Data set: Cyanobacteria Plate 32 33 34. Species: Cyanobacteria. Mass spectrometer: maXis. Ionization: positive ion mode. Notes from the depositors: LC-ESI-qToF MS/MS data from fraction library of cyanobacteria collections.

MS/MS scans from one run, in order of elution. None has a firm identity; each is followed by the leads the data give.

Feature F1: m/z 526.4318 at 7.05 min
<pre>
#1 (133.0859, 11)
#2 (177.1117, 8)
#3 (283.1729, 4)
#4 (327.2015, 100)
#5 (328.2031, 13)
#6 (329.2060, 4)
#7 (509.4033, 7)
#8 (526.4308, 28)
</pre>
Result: Ion C27H60NO8+, likely [M+NH4]+ of C27H56O8; structure open.
Peaks: 327.2015: C14H31O8+; 509.4033: C27H57O8+ loss of NH3; 526.4308: C27H60NO8+ (precursor)
Ranked candidates for C27H56O8 [M+NH4]+: CCCCCCCCCCCC(C)OCCOCCOCCOCCOCCOCCOCCO (in silico) (7%); CCCCC(CCCC)(CCCC)OCCOCCOCCOCCOCCOCCOCCO (3%); CCCCCCC(CCCCCC)OCCOCCOCCOCCOCCOCCOCCO (in silico) (3%); CCCCCCCCCCC(CC)OCCOCCOCCOCCOCCOCCOCCO (in silico) (3%); something else (84%)

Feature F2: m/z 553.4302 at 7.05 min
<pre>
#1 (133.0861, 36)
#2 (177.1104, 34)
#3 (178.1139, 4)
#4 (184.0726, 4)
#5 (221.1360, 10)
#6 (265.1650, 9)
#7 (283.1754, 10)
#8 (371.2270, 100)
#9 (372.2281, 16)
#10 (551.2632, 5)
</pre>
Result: Ion formula probably C29H61O9+. Another ion of the same compound would help confirm this.
Peaks: 133.0861: C6H13O3+; 265.1650: C12H25O6+; 283.1754: C12H27O7+; 371.2270: C16H35O9+

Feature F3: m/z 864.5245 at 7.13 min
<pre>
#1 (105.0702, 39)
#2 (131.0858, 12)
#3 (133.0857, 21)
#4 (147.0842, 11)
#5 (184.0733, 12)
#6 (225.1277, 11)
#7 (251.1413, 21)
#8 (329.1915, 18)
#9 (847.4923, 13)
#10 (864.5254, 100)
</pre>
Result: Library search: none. Formula: undetermined. By mass alone: 131.0858 C10H11+, 105.0702 C8H9+.

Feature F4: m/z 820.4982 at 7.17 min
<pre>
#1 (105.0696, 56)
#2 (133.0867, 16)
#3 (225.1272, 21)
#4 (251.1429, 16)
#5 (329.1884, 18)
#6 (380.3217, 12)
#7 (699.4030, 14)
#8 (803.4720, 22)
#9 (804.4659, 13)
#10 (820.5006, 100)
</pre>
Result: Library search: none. Formula: undetermined. Mass differences fit NH3 to 803.4720. By mass alone: 133.0867 C6H13O3+, 105.0696 C8H9+. Possible markers: 133.0867 (polyethylene glycol unit).

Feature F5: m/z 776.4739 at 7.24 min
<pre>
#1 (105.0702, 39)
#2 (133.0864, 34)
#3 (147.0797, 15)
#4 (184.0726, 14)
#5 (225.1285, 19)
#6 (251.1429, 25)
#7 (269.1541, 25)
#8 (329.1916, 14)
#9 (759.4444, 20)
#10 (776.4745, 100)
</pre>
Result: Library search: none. Formula: undetermined. By mass alone: 133.0864 C6H13O3+, 105.0702 C8H9+. Possible markers: 133.0864 (polyethylene glycol unit).

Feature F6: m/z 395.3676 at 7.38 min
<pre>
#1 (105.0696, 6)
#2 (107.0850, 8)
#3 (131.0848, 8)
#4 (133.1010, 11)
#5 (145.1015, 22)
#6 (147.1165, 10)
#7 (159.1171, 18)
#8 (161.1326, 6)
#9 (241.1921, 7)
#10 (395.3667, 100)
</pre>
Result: Ion formula probably C29H47+. Likely class: Steroids and steroid derivatives.
Peaks: 105.0696: C8H9+; 107.0850: C8H11+; 131.0848: C10H11+; 133.1010: C10H13+; 145.1015: C11H13+; 147.1165: C11H15+; 159.1171: C12H15+; 161.1326: C12H17+; 395.3667: C29H47+ (precursor)
Ranked candidates: Ikshusterol, CCC(CCC(C)C1CCC2C3C(O)C=C4CC(O)CCC4(C)C3CCC12C)C(C)C as [M+H-2H2O]+ (19%); Stigmast-4-ene-3,6-diol, CCC(CCC(C)C1CCC2C3CC(O)C4=CC(O)CCC4(C)C3CCC12C)C(C)C as [M+H-2H2O]+ (4%); CCC(CCC(C)C1CCC2C3C=CC4=CC=CCC4(C)C3CCC12C)C(C)C as [M+H]+ (4%); something else (73%)

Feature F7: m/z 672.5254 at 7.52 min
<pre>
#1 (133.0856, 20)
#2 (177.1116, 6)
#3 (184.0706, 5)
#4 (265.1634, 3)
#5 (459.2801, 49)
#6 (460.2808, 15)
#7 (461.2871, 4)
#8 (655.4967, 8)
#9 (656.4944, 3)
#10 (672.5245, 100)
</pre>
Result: Ion formula probably C34H74NO11+.
Peaks: 133.0856: C6H13O3+; 177.1116: C8H17O4+; 459.2801: C20H43O11+; 656.4944: C33H70NO11+ loss of CH4; 672.5245: C34H74NO11+ (precursor)

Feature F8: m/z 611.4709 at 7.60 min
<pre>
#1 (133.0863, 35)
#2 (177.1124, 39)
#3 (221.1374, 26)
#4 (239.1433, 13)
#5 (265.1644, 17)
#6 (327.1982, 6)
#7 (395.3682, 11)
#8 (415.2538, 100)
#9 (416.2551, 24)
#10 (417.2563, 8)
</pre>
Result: Ion formula probably C32H67O10+. Another ion of the same compound would help confirm this.
Peaks: 133.0863: C6H13O3+; 177.1124: C8H17O4+; 239.1433: C17H19O+; 265.1644: C12H25O6+; 415.2538: C18H39O10+

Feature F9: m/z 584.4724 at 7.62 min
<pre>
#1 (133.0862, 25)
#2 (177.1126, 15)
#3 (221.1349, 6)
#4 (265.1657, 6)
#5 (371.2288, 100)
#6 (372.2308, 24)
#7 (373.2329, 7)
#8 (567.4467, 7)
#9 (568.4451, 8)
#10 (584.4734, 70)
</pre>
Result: Ion C30H66NO9+, likely [M+NH4]+ of C30H62O9; structure open. This scan alone may not settle the call.
Peaks: 133.0862: C6H13O3+; 177.1126: C8H17O4+; 265.1657: C12H25O6+; 371.2288: C16H35O9+; 567.4467: C30H63O9+ loss of NH3; 568.4451: C29H62NO9+ loss of CH4; 584.4734: C30H66NO9+ (precursor)
Ranked candidates for C30H62O9 [M+NH4]+: CCCCCCCCCCCCCCOCCOCCOCCOCCOCCOCCOCCOCCO (31%); CCCCCCCCCCCCC(C)OCCOCCOCCOCCOCCOCCOCCOCCO (in silico) (3%); something else (66%)

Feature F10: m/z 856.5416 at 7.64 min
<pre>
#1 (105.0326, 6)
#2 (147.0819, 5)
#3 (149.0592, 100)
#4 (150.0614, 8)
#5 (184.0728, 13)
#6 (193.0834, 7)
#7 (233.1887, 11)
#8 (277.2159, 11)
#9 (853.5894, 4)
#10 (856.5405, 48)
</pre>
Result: Ion formula probably C45H78NO14+. Another ion of the same compound would help confirm this.
Peaks: 149.0592: C9H9O2+; 184.0728: C9H12O4+•; 277.2159: C18H29O2+; 856.5405: C45H78NO14+ (precursor)

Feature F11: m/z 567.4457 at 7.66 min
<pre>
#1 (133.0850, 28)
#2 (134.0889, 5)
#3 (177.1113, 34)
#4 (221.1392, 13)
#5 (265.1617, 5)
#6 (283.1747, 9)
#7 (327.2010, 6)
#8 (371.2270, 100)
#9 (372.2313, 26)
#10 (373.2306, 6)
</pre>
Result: Ion formula probably C30H63O9+. Another ion of the same compound would help confirm this.
Peaks: 221.1392: C10H21O5+; 283.1747: C12H27O7+; 327.2010: C14H31O8+; 371.2270: C16H35O9+

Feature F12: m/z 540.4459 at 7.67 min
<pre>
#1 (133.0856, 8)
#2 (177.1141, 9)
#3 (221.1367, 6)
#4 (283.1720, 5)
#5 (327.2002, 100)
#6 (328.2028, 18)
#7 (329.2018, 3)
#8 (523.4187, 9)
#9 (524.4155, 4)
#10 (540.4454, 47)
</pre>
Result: Ion C28H62NO8+, likely [M+NH4]+ of C28H58O8; structure open.

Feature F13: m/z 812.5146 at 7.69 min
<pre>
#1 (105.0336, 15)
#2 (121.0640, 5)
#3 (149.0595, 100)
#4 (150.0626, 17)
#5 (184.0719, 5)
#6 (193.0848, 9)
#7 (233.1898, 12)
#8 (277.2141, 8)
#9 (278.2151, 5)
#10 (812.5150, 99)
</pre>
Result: [M+NH4]+ of C43H70O13; a weak lead is CCCCCCCCc1ccc(OCCOCCOCCOCCOCCOCCOCCOCCOCCOCCOCCOC(=O)c2ccccc2)cc1 or something close to it. Likely class: Benzene and substituted derivatives. This scan alone may not settle the call.
Peaks: 105.0336: C7H5O+; 121.0640: C8H9O+; 149.0595: C9H9O2+; 233.1898: C16H25O+; 812.5150: C43H74NO13+ (precursor)
Ranked candidates for C43H70O13 [M+NH4]+: CCCCCCCCc1ccc(OCCOCCOCCOCCOCCOCCOCCOCCOCCOCCOCCOC(=O)c2ccccc2)cc1 (29%); CC(C)(C)CC(C)(C)c1ccc(OCCOCCOCCOCCOCCOCCOCCOCCOCCOCCOCCOC(=O)c2ccccc2)cc1 (in silico) (3%); something else (68%)

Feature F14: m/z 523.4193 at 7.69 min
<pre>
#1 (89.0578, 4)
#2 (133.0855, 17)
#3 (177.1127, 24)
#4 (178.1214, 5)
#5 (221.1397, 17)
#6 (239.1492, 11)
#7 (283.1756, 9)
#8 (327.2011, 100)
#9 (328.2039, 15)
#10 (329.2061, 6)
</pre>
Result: Ion C28H59O8+, likely [M+H]+ of C28H58O8; structure open. Likely class: Organooxygen compounds.
Peaks: 239.1492: C10H23O6+; 283.1756: C12H27O7+; 327.2011: C14H31O8+

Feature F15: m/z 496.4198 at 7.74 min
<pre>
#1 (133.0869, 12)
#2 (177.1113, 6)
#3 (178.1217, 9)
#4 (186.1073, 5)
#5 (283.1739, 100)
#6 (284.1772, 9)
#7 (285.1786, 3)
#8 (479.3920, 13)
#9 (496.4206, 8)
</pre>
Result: Ion formula probably C26H58NO7+. This scan alone may not settle the call.

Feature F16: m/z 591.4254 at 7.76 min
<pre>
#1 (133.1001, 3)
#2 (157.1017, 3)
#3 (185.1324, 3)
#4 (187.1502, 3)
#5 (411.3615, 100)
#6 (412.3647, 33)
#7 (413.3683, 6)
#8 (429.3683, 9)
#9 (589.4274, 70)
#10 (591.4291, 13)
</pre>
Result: Ion C35H59O7+, likely [M+H]+ of C35H58O7; structure open.

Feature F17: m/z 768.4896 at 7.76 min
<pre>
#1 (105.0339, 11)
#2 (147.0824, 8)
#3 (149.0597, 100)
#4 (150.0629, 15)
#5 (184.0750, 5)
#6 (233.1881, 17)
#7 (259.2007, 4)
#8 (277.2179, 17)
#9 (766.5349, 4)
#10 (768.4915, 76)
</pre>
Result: Ion formula probably C41H70NO12+. Another ion of the same compound would help confirm this.
Peaks: 105.0339: C7H5O+; 149.0597: C9H9O2+; 184.0750: C12H10NO+; 768.4915: C41H70NO12+ (precursor)

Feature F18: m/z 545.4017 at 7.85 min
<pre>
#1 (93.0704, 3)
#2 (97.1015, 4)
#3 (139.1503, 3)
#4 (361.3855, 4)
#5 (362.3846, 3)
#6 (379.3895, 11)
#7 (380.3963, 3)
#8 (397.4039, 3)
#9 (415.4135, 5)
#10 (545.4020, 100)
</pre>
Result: Ion formula probably C28H58NaO8+. Another ion of the same compound would help confirm this.

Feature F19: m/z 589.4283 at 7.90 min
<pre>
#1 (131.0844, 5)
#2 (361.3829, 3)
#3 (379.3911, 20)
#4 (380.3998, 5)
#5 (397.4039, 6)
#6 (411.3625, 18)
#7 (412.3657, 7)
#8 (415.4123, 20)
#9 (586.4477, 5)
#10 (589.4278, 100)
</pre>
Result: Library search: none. Formula: undetermined.

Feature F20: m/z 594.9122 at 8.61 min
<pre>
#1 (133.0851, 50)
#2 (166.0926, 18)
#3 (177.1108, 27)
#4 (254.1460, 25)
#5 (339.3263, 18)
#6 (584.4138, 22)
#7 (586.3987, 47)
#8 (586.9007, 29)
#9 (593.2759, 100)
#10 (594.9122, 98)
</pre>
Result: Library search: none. Formula: undetermined.

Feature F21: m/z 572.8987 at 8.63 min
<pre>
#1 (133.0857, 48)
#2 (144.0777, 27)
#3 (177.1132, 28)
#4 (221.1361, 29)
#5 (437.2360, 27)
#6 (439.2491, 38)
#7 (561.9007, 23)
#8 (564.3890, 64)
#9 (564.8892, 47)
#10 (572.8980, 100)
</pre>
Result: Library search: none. Formula: undetermined.

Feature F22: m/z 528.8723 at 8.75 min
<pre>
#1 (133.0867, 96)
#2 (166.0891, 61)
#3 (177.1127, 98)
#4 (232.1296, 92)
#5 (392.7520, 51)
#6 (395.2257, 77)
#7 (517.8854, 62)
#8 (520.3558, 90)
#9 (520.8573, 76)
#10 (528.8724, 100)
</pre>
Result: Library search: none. Formula: undetermined. By mass alone: 133.0867 C6H13O3+. Possible markers: 133.0867 (polyethylene glycol unit).

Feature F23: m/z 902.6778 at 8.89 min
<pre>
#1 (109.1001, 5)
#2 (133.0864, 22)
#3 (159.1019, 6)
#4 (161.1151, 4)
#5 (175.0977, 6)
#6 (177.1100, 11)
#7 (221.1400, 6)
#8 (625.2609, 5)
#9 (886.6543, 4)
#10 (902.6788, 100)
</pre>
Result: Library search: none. Formula: undetermined. By mass alone: 159.1019 C8H15O3+, 133.0864 C6H13O3+. Possible markers: 133.0864 (polyethylene glycol unit).

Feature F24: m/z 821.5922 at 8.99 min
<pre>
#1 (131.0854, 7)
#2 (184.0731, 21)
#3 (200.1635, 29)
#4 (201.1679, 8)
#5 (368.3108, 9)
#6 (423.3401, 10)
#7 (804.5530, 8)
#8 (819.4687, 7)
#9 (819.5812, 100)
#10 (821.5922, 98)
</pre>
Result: Ion formula probably C47H83NO8P+. What was isolated is the M+1 isotope of that ion.

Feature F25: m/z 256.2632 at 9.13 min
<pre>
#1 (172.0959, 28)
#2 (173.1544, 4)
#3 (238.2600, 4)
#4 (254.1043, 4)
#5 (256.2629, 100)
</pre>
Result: The ion is C16H34NO+. This scan alone may not settle the call.

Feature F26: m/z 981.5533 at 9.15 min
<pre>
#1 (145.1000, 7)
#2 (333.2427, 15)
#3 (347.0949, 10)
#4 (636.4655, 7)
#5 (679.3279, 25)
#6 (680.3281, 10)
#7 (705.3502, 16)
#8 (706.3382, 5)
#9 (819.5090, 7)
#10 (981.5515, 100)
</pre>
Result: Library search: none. Formula: undetermined.

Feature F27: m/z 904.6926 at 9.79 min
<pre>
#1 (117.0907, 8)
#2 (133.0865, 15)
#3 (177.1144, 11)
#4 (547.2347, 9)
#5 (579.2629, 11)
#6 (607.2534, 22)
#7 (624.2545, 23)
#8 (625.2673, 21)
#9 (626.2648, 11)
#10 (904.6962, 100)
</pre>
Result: Ion formula probably C46H98NO15+. This scan alone may not settle the call.

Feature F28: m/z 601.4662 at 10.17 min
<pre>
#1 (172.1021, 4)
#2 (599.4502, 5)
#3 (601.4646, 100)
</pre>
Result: Ion formula probably C32H66NaO8+. Another ion of the same compound would help confirm this.

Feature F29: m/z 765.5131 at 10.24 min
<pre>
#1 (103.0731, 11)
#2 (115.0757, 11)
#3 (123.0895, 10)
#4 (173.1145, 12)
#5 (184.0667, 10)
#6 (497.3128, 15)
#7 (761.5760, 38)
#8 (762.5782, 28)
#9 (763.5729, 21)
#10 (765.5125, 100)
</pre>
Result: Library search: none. Formula: undetermined. By mass alone: 115.0757 C6H11O2+.

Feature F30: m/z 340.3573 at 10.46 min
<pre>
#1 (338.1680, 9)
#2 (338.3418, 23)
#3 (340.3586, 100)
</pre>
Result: The ion is C22H46NO+. This scan alone may not settle the call.

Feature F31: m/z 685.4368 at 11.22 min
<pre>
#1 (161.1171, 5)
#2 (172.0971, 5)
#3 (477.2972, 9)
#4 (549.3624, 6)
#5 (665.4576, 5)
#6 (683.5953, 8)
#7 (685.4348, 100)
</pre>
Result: Ion formula probably C42H63NaO4P+. Another ion of the same compound would help confirm this.

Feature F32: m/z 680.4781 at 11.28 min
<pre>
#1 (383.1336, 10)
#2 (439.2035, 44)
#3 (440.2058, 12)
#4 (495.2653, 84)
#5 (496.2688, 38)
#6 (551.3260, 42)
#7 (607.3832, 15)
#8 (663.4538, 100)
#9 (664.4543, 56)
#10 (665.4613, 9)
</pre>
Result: Likely Tris(2,4-di-tert-butylphenyl)phosphate, CC(C)(C)c1ccc(OP(=O)(Oc2ccc(C(C)(C)C)cc2C(C)(C)C)Oc2ccc(C(C)(C)C)cc2C(C)(C)C)c(C(C)(C)C)c1 (C42H63O4P, [M+NH4]+). This scan alone may not settle the call.
Peaks: 439.2035: C26H32O4P+; 495.2653: C30H40O4P+; 663.4538: C42H64O4P+ loss of NH3
Ranked candidates for C42H63O4P [M+NH4]+: Tris(2,4-di-tert-butylphenyl)phosphate, CC(C)(C)c1ccc(OP(=O)(Oc2ccc(C(C)(C)C)cc2C(C)(C)C)Oc2ccc(C(C)(C)C)cc2C(C)(C)C)c(C(C)(C)C)c1 (72%); something else (28%)
